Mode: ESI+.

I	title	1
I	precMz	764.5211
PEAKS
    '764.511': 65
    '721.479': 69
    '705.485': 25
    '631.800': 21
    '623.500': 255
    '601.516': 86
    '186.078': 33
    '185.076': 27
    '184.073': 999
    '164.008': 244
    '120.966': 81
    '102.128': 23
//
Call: Ion formula probably C41H76NNaO8P+. Likely class: Glycerophospholipids.
Annotated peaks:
  721.479 C39H71NaO8P+
  623.500 C39H68NaO4+
  601.516 C37H70NaO4+
  164.008 C2H8NNaO4P+

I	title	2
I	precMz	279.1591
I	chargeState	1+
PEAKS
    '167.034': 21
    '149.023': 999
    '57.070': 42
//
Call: Tentatively MEHP, CCCCC(CC)COC(=O)c1ccccc1C(=O)O (C16H22O4, [M+H]+). Likely class: Benzene and substituted derivatives.
Possible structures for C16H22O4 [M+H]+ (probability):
  0.66 MEHP, CCCCC(CC)COC(=O)c1ccccc1C(=O)O
  0.04 Octyl hydrogen phthalate, CCCCCCCCOC(=O)c1ccccc1C(=O)O
  0.30 not listed
Annotated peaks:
  149.023 C8H5O3+
  57.070 C4H9+

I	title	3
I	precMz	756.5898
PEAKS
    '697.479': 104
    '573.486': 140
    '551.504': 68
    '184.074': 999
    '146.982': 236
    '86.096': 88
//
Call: Ion formula probably C43H83NO7P+.
Annotated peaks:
  573.486 C37H65O4+
  551.504 C35H67O4+
  184.074 C5H15NO4P+
  86.096 C5H12N+

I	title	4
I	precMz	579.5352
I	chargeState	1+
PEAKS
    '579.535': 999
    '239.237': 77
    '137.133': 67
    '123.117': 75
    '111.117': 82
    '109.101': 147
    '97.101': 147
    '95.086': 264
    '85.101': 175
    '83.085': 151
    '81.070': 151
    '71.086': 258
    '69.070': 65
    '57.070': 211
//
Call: C37H71O4+; most likely C37H72O5 as [M+H-H2O]+. No structure assigned. Likely class: Glycerolipids.
Annotated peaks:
  579.535 precursor
  239.237 C16H31O+
  137.133 C10H17+
  123.117 C9H15+
  111.117 C8H15+
  109.101 C8H13+
  97.101 C7H13+
  95.086 C7H11+
  85.101 C6H13+
  83.085 C6H11+
  81.070 C6H9+
  71.086 C5H11+
  69.070 C5H9+
  57.070 C4H9+

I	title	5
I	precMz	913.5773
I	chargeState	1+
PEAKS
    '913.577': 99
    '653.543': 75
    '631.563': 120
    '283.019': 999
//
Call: Likely the lipid PI 38:2 (C47H87O13P, [M+Na]+). Another ion of the same compound would help confirm this.
Annotated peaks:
  913.577 precursor
  631.563 C39H76NaO4+
  283.019 C6H13NaO9P+

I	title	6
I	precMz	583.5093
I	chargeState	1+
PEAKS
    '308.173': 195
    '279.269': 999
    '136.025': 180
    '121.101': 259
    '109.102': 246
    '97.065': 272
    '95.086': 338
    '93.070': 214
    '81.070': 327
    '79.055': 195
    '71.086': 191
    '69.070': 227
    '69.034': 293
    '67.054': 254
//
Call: Tentative formulas, best first: C39H67O3+ (84% of fragment height). The first would be C39H66O3 as [M+H]+. Under C39H67O3+: fragment formulas: 279.269 C19H35O+, 121.101 C9H13+, 109.102 C8H13+, 97.065 C6H9O+, 95.086 C7H11+, 93.070 C7H9+, 81.070 C6H9+, 79.055 C6H7+, 71.086 C5H11+, 69.070 C5H9+, 69.034 C4H5O+, 67.054 C5H7+. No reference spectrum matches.

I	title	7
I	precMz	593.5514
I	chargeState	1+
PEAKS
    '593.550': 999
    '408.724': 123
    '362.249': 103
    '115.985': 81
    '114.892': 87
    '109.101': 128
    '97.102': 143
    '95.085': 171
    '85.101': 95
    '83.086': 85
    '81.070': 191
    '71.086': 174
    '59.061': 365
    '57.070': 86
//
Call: Ion formula probably C38H73O4+.
Annotated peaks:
  593.550 precursor
  109.101 C8H13+
  97.102 C7H13+
  95.085 C7H11+
  85.101 C6H13+
  83.086 C6H11+
  81.070 C6H9+
  71.086 C5H11+
  57.070 C4H9+

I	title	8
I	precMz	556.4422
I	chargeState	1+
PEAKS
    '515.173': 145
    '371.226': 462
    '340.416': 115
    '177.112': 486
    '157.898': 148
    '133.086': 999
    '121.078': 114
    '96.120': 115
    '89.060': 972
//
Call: Likely Octaethylene glycol monododecyl ether, CCCCCCCCCCCCOCCOCCOCCOCCOCCOCCOCCOCCO or a close isomer (C28H58O9, [M+NH4]+). Likely class: Organooxygen compounds.
Possible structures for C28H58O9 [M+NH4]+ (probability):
  0.74 Octaethylene glycol monododecyl ether, CCCCCCCCCCCCOCCOCCOCCOCCOCCOCCOCCOCCO
  0.26 not listed
Annotated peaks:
  177.112 C8H17O4+
  133.086 C6H13O3+
  89.060 C4H9O2+

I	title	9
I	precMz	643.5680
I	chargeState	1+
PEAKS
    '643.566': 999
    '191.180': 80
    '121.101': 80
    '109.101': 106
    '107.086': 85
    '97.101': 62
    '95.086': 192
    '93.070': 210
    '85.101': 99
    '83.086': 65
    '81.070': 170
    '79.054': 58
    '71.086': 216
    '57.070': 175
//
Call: Tentative formulas, best first: C42H75O4+ (91% of fragment height). The first would be C42H74O4 as [M+H]+. Under C42H75O4+: assigned ions: 191.180 C14H23+, 121.101 C9H13+, 109.101 C8H13+, 107.086 C8H11+, 97.101 C7H13+, 95.086 C7H11+, 93.070 C7H9+, 85.101 C6H13+, 83.086 C6H11+, 81.070 C6H9+, 79.054 C6H7+, 71.086 C5H11+, 57.070 C4H9+. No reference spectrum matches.

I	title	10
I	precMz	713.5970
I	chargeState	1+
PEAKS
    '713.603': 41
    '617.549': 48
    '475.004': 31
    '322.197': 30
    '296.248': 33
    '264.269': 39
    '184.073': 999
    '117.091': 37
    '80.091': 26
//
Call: C41H82N2O5P+; most likely C41H83N2O6P as [M+H-H2O]+. No structure assigned. Likely class: Sphingolipids.
Annotated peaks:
  713.603 precursor
  184.073 C5H15NO4P+

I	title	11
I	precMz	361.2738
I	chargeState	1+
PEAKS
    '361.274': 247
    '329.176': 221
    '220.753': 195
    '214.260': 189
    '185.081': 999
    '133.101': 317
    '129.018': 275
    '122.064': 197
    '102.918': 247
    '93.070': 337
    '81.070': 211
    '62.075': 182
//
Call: Ion formula probably C23H37O3+. Possibly formed in the source. Some main peaks are unassigned, so the spectrum may be mixed.

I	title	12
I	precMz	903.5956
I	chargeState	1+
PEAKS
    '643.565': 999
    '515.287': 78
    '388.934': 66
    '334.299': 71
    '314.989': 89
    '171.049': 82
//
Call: Likely the lipid PI 39:3 (C48H87O13P, [M+H]+).
Annotated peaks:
  643.565 C42H75O4+
  515.287 C26H43O10+
  314.989 C11H8O9P+
  171.049 C4H11O7+

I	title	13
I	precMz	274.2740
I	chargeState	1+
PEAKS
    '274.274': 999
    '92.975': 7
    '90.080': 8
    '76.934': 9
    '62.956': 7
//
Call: Ion formula probably C16H36NO2+.

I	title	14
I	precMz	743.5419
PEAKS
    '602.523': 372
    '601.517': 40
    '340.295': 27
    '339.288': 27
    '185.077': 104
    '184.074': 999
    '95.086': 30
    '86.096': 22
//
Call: Ion formula C41H77NO8P+; adduct and structure open. Likely class: Glycerophospholipids. The selected precursor is its M+1 isotope peak.

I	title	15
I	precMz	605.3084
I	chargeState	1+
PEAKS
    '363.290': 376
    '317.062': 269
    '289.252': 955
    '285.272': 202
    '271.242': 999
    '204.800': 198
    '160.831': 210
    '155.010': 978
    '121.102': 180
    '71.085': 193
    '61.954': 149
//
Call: Ion formula probably C27H51NaO11P+. Another ion of the same compound would help confirm this.
Annotated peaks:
  363.290 C23H39O3+
  289.252 C20H33O+
  271.242 C20H31+
  121.102 C9H13+
  71.085 C5H11+

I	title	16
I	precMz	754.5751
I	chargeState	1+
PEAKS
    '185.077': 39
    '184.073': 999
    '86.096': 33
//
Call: Ion formula probably C43H81NO7P+. Another ion of the same compound would help confirm this.
Annotated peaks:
  184.073 C5H15NO4P+

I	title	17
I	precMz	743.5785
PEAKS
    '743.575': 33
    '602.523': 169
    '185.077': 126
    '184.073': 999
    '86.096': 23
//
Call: Likely the lipid PC O-34:3 (C42H80NO7P, [M+H]+). The selected precursor is its M+1 isotope peak.

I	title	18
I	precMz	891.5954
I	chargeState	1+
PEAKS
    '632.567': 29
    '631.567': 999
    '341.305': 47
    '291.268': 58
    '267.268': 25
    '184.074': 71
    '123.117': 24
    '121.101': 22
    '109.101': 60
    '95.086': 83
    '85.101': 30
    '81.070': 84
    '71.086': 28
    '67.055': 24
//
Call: A weak lead: PI 38:2, C47H87O13P, [M+H]+.
Annotated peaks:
  631.567 C41H75O4+
  341.305 C21H41O3+
  291.268 C20H35O+
  109.101 C8H13+
  95.086 C7H11+
  81.070 C6H9+

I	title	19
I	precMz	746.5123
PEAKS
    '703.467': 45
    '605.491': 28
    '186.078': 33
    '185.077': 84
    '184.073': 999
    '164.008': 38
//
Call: Ion formula probably C41H74NNaO7P+. Likely class: Glycerophospholipids. Another ion of the same compound would help confirm this.
Annotated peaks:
  703.467 C39H69NaO7P+

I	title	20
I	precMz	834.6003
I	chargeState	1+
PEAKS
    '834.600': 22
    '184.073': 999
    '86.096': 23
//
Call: Likely the lipid PC 40:6 (C48H84NO8P, [M+H]+).
Annotated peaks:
  834.600 precursor
  184.073 C5H15NO4P+

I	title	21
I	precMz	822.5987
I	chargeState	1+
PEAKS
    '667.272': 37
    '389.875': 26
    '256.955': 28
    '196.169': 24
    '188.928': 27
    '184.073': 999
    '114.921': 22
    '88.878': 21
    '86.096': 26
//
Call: Ion formula probably C47H85NO8P+.
Annotated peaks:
  184.073 C5H15NO4P+

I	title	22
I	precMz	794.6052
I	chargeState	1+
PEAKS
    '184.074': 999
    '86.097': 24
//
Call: Likely the lipid PC O-38:5 (C46H84NO7P, [M+H]+).
Annotated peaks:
  184.074 C5H15NO4P+

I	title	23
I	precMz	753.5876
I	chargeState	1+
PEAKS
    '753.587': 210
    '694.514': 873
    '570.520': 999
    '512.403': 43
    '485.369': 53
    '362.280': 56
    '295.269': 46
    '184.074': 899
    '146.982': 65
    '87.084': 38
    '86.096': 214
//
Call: Likely the lipid SM 36:1;O2 (C41H83N2O6P, [M+Na]+).
Annotated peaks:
  753.587 precursor
  694.514 C38H74NNaO6P+
  570.520 C36H69NNaO2+
  146.982 C2H5NaO4P+
  86.096 C5H12N+

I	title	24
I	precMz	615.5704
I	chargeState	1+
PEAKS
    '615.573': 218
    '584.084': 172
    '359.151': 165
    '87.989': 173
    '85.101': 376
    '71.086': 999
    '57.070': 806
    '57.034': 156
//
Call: Tentative formulas, best first: C41H75O3+ (70% of fragment height). The first would be C41H74O3 as [M+H]+. Under C41H75O3+: fragment formulas: 85.101 C6H13+, 71.086 C5H11+, 57.070 C4H9+, 57.034 C3H5O+. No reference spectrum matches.

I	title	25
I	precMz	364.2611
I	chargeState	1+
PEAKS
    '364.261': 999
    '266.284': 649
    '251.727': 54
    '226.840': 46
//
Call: Ion formula probably C18H39NO4P+. Possibly formed in the source.
Annotated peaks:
  364.261 precursor
  266.284 C18H36N+

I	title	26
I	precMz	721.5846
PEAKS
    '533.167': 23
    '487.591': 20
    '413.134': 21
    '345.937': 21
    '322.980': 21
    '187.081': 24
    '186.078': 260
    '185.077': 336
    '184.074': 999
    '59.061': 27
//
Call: C39H82N2O7P+; most likely C39H81N2O7P as [M+H]+. No structure assigned.
Annotated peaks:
  184.074 C5H15NO4P+

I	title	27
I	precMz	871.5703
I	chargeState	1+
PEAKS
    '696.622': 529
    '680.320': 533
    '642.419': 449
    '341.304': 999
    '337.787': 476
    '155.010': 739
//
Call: Ion formula probably C47H84O12P+.

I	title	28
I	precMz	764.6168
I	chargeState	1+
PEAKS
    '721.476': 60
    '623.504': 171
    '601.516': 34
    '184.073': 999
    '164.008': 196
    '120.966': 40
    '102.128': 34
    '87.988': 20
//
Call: Ion formula probably C42H87NO8P+.
Annotated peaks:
  623.504 C34H72O7P+
  184.073 C5H15NO4P+

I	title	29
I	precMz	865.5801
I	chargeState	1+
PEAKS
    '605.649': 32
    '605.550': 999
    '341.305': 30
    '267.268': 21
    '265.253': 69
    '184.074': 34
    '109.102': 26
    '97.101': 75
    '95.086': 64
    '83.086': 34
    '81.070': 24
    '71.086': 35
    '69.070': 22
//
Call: C45H86O13P+; most likely C45H85O13P as [M+H]+. No structure assigned. Likely class: Glycerophospholipids.
Annotated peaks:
  605.550 C39H73O4+
  265.253 C18H33O+
  97.101 C7H13+
  95.086 C7H11+

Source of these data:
Sample origin: Homo sapiens
Acquired on: Thermo Q Exactive Orbitrap
Strain: LNCaP AI
Method: positive polarity, reversed-phase C18
Material: LNCaP AI cells
Extract: butanol-methanol (1:1)
Sample: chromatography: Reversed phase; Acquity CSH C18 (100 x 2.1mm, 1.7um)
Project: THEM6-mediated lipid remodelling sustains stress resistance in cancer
